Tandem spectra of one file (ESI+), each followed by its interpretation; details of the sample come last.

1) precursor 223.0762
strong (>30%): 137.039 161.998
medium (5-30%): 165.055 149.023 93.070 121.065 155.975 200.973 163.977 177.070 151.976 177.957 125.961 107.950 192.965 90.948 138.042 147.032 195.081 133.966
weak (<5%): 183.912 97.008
Unknown. Elutes at 51 s.

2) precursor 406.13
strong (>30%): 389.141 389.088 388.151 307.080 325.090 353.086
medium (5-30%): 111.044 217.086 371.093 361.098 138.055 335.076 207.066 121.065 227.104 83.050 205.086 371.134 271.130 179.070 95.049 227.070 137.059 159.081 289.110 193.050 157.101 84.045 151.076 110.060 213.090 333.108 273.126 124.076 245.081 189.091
Small ions: 157.101 C12H13+, 151.076 C9H11O2+, 138.055 C7H8NO2+, 124.076 C7H10NO+, 95.049 C6H7O+, 84.045 C4H6NO+, 83.050 C5H7O+. Elutes at 66 s.

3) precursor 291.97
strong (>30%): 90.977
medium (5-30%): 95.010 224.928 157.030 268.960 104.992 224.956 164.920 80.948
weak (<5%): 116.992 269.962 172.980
Likely inorganic or metal-containing ion. (p = 0.65). Elutes at 36 s.

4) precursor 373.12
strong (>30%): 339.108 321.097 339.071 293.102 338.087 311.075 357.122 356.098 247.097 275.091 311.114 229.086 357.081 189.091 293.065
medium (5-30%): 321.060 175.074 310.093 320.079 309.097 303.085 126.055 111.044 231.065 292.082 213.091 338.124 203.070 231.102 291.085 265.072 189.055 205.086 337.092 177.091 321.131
Small ions: 126.055 C6H8NO2+. Elutes at 61 s.

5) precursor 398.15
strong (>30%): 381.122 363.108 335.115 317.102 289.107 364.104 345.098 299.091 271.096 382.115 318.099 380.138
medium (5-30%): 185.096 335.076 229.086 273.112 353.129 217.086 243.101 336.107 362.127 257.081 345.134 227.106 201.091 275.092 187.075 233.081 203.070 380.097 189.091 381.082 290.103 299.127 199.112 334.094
No annotation. Elutes at 43 s.

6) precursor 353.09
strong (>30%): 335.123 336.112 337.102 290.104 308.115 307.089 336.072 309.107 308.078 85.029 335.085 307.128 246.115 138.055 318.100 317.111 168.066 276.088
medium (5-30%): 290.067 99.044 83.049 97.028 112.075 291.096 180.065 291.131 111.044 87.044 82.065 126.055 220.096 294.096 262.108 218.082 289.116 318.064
Small ions: 168.066 C8H10NO3+, 138.055 C7H8NO2+, 126.055 C6H8NO2+, 111.044 C6H7O2+, 99.044 C5H7O2+, 87.044 C4H7O2+, 85.029 C4H5O2+, 83.049 C5H7O+, 82.065 C5H8N+. Elutes at 54 s.

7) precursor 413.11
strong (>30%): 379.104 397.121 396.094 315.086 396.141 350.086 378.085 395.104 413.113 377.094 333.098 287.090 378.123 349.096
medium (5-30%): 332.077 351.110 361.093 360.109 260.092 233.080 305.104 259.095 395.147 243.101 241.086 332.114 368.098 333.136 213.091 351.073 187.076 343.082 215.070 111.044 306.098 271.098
Small ions: 111.044 C6H7O2+. Elutes at 61 s.

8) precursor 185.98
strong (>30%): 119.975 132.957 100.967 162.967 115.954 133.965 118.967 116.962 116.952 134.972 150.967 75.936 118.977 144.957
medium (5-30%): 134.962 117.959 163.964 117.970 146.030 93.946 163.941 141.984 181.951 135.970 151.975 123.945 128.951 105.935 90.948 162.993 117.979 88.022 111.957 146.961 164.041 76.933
Likely inorganic or metal-containing ion. (p = 0.80). Elutes at 34 s.

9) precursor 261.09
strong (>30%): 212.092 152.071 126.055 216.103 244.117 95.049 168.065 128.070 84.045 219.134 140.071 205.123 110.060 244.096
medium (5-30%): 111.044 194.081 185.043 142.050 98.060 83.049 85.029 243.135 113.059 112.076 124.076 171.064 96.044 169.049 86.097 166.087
Small ions: 166.087 C9H12NO2+, 152.071 C8H10NO2+, 142.050 C6H8NO3+, 140.071 C7H10NO2+, 126.055 C6H8NO2+, 112.076 C6H10NO+, 111.044 C6H7O2+, 98.060 C5H8NO+, 86.097 C5H12N+, 85.029 C4H5O2+, 84.045 C4H6NO+, 83.049 C5H7O+. Elutes at 53 s.

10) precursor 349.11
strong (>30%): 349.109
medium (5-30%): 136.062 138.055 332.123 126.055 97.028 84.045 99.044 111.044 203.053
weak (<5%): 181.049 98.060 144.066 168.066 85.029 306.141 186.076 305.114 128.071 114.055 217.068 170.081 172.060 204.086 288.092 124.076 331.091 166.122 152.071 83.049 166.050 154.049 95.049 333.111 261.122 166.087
Small ions: 170.081 C8H12NO3+, 144.066 C6H10NO3+, 138.055 C7H8NO2+, 136.062 C5H6N5+, 128.071 C6H10NO2+, 126.055 C6H8NO2+, 124.076 C7H10NO+, 114.055 C5H8NO2+, 111.044 C6H7O2+, 98.060 C5H8NO+, 97.028 C5H5O2+, 95.049 C6H7O+, 85.029 C4H5O2+, 84.045 C4H6NO+, 83.049 C5H7O+. Elutes at 53 s.

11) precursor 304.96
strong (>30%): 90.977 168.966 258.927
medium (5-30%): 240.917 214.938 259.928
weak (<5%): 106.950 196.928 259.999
Likely inorganic or metal-containing ion. (p = 0.80). Elutes at 36 s.

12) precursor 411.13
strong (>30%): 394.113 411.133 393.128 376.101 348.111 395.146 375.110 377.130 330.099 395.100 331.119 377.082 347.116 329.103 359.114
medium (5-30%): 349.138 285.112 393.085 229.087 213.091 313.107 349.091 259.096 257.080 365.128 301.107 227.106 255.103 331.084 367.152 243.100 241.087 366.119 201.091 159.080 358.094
No confident match or formula. Elutes at 42 s.

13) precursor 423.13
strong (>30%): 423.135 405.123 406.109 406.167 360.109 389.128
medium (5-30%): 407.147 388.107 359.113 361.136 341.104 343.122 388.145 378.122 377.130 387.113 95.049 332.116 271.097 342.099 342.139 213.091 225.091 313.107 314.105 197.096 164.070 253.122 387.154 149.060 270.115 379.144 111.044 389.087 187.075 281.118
Small ions: 111.044 C6H7O2+, 95.049 C6H7O+. Elutes at 43 s.

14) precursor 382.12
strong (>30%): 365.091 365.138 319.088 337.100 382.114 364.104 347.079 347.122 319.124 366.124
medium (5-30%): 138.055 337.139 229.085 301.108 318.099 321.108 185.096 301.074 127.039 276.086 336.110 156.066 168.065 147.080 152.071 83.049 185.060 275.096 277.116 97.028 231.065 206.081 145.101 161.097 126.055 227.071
Small ions: 156.066 C7H10NO3+, 145.101 C11H13+, 127.039 C6H7O3+, 126.055 C6H8NO2+, 97.028 C5H5O2+, 83.049 C5H7O+. Elutes at 55 s.

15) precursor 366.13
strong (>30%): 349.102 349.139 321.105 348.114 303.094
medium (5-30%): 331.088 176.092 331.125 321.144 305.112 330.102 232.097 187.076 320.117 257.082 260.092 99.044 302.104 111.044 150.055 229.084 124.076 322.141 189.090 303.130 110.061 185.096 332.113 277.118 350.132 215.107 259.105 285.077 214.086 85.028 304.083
Small ions: 124.076 C7H10NO+, 110.061 C6H8NO+, 99.044 C5H7O2+, 85.028 C4H5O2+. Elutes at 60 s.

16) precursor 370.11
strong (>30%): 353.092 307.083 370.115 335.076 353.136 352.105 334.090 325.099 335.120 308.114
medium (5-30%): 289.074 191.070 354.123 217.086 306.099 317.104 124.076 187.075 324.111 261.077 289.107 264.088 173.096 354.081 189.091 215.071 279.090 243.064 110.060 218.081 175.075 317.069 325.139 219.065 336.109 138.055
Small ions: 138.055 C7H8NO2+, 124.076 C7H10NO+, 110.060 C6H8NO+. Elutes at 57 s.

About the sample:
Source given for the study: environmental samples
Acquired on: Q Exactive
Preparation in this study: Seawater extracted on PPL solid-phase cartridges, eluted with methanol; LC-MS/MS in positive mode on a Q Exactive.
Sample: method: positive mode; extract: PPL solid-phase extraction; material: seawater dissolved organic matter
Project: Marine DOM Hawaii K-Bay Survey
Tags: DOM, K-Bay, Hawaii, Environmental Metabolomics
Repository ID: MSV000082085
